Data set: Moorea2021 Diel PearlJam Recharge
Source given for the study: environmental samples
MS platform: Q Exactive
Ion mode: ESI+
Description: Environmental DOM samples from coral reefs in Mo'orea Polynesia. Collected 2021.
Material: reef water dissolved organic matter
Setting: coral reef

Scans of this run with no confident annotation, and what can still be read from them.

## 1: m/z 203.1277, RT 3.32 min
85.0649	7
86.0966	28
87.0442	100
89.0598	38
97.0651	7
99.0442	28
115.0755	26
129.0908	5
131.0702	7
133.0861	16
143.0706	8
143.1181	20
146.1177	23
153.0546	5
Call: Low-mass fragments fit 146.1177 C7H16NO2+, 143.1181 C7H15N2O+, 143.0706 C7H11O3+, 133.0861 C6H13O3+, 131.0702 C6H11O3+, 129.0908 C7H13O2+, 115.0755 C6H11O2+, 99.0442 C5H7O2+, 97.0651 C6H9O+, 89.0598 C4H9O2+, 87.0442 C4H7O2+, 86.0966 C5H12N+, 85.0649 C5H9O+. No formula scored well. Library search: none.

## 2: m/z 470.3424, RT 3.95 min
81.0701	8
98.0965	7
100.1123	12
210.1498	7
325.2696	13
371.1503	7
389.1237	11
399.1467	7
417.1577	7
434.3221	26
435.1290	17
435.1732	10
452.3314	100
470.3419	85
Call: Composition C24H45N4O5+; not identified further. The selected precursor is its M+1 isotope peak.

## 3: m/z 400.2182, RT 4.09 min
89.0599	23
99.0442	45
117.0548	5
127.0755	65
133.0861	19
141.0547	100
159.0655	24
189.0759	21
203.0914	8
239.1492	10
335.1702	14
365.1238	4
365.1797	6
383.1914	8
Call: Tentative composition C16H34NO10+.
Peak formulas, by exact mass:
  89.0599 C4H9O2+
  99.0442 C5H7O2+
  117.0548 C5H9O3+
  127.0755 C7H11O2+
  133.0861 C6H13O3+
  141.0547 C7H9O3+
  159.0655 C7H11O4+
  189.0759 C8H13O5+
  203.0914 C9H15O5+
  239.1492 C10H23O6+
  335.1702 C15H27O8+
  365.1797 C16H29O9+
  383.1914 C16H31O10+
Structure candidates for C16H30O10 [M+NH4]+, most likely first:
  beta-Glcp3,6Me2-(1->4)-Rhap2,3-Me2, COCC1OC(OC2C(C)OC(O)C(OC)C2OC)C(O)C(OC)C1O 0.18
  COCC1OC(OC)C(OC)C(O)C1OC1OC(C)C(OC)C(O)C1O 0.12
  COCC1OC(OC2C(CO)OC(O)C(OC)C2OC)C(OC)C1OC 0.08
  other 0.62

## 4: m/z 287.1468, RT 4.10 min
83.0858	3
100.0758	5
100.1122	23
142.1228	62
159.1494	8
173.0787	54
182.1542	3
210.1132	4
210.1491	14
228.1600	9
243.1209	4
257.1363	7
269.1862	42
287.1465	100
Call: Precursor loses CH2O to 257.1363. Low-mass fragments fit 142.1228 C8H16NO+, 100.1122 C6H14N+, 100.0758 C5H10NO+, 83.0858 C6H11+. No formula scored well. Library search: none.

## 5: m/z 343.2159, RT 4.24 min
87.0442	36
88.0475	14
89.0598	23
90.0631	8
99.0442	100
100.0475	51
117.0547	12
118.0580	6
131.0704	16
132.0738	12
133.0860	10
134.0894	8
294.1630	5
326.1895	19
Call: C14H32NO8+; most likely C14H28O8 as [M+NH4]+. No structure assigned. The selected precursor is its M+1 isotope peak.

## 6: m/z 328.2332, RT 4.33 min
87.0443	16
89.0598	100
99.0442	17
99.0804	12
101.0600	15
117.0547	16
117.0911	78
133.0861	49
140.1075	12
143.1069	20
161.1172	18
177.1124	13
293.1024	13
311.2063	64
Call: Tentatively CCOCCOCCOCCOCCOCCOCCO (C14H30O7, [M+NH4]+).
Peak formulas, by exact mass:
  87.0443 C4H7O2+
  89.0598 C4H9O2+
  99.0442 C5H7O2+
  99.0804 C6H11O+
  101.0600 C5H9O2+
  117.0547 C5H9O3+
  117.0911 C6H13O2+
  133.0861 C6H13O3+
  143.1069 C8H15O2+
  161.1172 C8H17O3+
  177.1124 C8H17O4+
  311.2063 C14H31O7+
Structure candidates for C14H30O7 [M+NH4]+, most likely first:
  CCOCCOCCOCCOCCOCCOCCO 0.68
  other 0.32

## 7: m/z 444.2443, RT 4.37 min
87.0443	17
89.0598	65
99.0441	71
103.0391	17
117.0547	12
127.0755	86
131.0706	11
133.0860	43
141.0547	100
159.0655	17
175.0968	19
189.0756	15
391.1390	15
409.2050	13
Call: Tentative composition C18H38NO11+.
Peak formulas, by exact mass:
  87.0443 C4H7O2+
  89.0598 C4H9O2+
  99.0441 C5H7O2+
  103.0391 C4H7O3+
  117.0547 C5H9O3+
  127.0755 C7H11O2+
  131.0706 C6H11O3+
  133.0860 C6H13O3+
  141.0547 C7H9O3+
  159.0655 C7H11O4+
  175.0968 C8H15O4+
  189.0756 C8H13O5+
Structure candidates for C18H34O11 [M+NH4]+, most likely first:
  O=C(O)CCOCCOCCOCCOCCOCCOCCOCCC(=O)O 0.18
  COCC1OC(OC2C(CO)OC(O)C(OC)C2OC)C(OC)C(OC)C1OC 0.12
  COCC(OC)C1OC(OC2C(CO)OC(O)C(OC)C2OC)C(OC)C1OC 0.08
  COCC1OC(COC)(OC2OC(CO)C(O)C(OC)C2OC)C(OC)C1OC 0.06
  COCC1OC(OC2C(COC)OC(O)C(OC)C2OC)C(OC)C(OC)C1O 0.04
  other 0.52

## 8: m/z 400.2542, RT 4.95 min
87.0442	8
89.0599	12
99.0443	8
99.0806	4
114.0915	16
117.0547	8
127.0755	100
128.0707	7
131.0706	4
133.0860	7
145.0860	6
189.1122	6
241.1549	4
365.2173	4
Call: C17H38NO9+; most likely C17H34O9 as [M+NH4]+. No structure assigned. A better scan would help confirm this.
Peak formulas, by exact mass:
  87.0442 C4H7O2+
  89.0599 C4H9O2+
  99.0443 C5H7O2+
  99.0806 C6H11O+
  117.0547 C5H9O3+
  127.0755 C7H11O2+
  133.0860 C6H13O3+
  145.0860 C7H13O3+
  189.1122 C9H17O4+
  365.2173 C17H33O8+
Structure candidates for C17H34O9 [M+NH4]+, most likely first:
  CCOC(=O)CCOCCOCCOCCOCCOCCOCCO 0.26
  other 0.74

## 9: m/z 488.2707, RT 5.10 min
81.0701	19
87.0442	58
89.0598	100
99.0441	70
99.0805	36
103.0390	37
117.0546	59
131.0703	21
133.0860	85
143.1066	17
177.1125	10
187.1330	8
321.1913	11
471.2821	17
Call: Tentatively O=C(O)CCOCCOCCOCCOCCOCCOCCOCCOCCC(=O)O or a related isomer (C20H38O12, [M+NH4]+).
Peak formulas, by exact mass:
  81.0701 C6H9+
  87.0442 C4H7O2+
  89.0598 C4H9O2+
  99.0441 C5H7O2+
  99.0805 C6H11O+
  103.0390 C4H7O3+
  117.0546 C5H9O3+
  131.0703 C6H11O3+
  133.0860 C6H13O3+
  143.1066 C8H15O2+
  177.1125 C8H17O4+
  187.1330 C10H19O3+
  321.1913 C15H29O7+
Structure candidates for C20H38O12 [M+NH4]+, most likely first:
  O=C(O)CCOCCOCCOCCOCCOCCOCCOCCOCCC(=O)O 0.14
  O=C(CCC(=O)OCCOCCOCCOCCO)OCCOCCOCCOCCO 0.03
  other 0.83

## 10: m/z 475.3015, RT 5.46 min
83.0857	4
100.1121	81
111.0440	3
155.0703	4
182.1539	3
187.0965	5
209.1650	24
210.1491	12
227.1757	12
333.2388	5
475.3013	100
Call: Tentative formulas, best first: C23H43N2O8+ 0.54. Under C23H43N2O8+: fragments: 333.2388 C16H33N2O5+, 227.1757 C12H23N2O2+, 210.1491 C12H20NO2+, 209.1650 C12H21N2O+, 187.0965 C9H15O4+, 155.0703 C8H11O3+, 100.1121 C6H14N+, 83.0857 C6H11+. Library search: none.

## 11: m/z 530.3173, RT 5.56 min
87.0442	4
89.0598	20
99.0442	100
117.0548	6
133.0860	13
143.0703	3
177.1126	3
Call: Tentatively C=CC(=O)OCCOCCOCCOCCOCCOCCOCCOCCOCCOCCO (C23H44O12, [M+NH4]+). Likely class: Carboxylic acids and derivatives.
Peak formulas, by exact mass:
  89.0598 C4H9O2+
  99.0442 C5H7O2+
  117.0548 C5H9O3+
  133.0860 C6H13O3+
Structure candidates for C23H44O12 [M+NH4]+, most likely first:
  C=CC(=O)OCCOCCOCCOCCOCCOCCOCCOCCOCCOCCO 0.64
  other 0.36

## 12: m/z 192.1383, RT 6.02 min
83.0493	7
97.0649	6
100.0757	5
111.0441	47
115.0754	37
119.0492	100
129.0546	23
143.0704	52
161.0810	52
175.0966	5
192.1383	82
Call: Composition C12H18NO+; not identified further. Much of the strong signal is not assigned to this ion.

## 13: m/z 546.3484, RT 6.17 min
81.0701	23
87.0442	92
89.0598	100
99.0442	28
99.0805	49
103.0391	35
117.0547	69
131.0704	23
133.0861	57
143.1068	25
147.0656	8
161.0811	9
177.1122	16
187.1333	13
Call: C24H52NO12+; most likely C24H48O12 as [M+NH4]+. No structure assigned.
Peak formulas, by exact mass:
  81.0701 C6H9+
  87.0442 C4H7O2+
  89.0598 C4H9O2+
  99.0442 C5H7O2+
  99.0805 C6H11O+
  103.0391 C4H7O3+
  117.0547 C5H9O3+
  131.0704 C6H11O3+
  133.0861 C6H13O3+
  143.1068 C8H15O2+
  147.0656 C6H11O4+
  161.0811 C7H13O4+
  177.1122 C8H17O4+
  187.1333 C10H19O3+
Structure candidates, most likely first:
  C=COCCOCCOCCOCCOCCOCCOCCOCCOCCOCCOCCO as [M+NH4]+ 0.16
  C1COCCOCCOCCOCCOCCOCCOCCOCCOCCOCCOCCO1 as [M+NH4]+ 0.07
  NCCOCCOCCOCCOCCOCCOCCOCCOCCOCCOCCOCCO as [M+H]+ 0.05
  C=CCOCC(O)COCCOCCOCCOCCOCCOCCOCCOCCOCCO as [M+NH4]+ (in silico) 0.03
  other 0.69

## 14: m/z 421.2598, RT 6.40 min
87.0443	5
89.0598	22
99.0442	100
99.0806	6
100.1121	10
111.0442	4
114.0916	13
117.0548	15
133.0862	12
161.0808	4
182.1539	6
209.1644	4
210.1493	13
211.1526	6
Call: Low-mass fragments fit 133.0862 C6H13O3+, 117.0548 C5H9O3+, 114.0916 C6H12NO+, 100.1121 C6H14N+, 99.0806 C6H11O+, 99.0442 C5H7O2+, 89.0598 C4H9O2+. No formula scored well. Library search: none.

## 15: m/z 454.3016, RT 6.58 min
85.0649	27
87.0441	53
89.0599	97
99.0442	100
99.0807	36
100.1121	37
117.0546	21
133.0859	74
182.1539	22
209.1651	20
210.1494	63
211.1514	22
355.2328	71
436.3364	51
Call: Tentative formulas, best first: C21H44NO9+ 0.77. Under C21H44NO9+: fragment formulas: 355.2328 C16H35O8+, 210.1494 C12H20NO2+, 182.1539 C11H20NO+, 133.0859 C6H13O3+, 117.0546 C5H9O3+, 99.0807 C6H11O+, 99.0442 C5H7O2+, 89.0599 C4H9O2+, 87.0441 C4H7O2+, 85.0649 C5H9O+. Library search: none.
